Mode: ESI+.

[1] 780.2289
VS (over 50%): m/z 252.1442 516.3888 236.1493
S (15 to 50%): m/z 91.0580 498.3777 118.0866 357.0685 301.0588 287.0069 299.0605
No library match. No formula scored well. Small ions: 118.0866 C5H12NO2+. Eluted at 12.4 min.

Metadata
Source given for the study: environmental samples
Mass spectrometer: Q Exactive
Preparation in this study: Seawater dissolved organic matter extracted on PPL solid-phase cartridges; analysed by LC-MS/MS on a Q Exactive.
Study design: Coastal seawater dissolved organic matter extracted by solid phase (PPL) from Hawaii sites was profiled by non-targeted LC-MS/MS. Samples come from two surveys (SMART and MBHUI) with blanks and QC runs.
Setting: coastal survey (SMART)
Extract: PPL solid phase extraction
Material: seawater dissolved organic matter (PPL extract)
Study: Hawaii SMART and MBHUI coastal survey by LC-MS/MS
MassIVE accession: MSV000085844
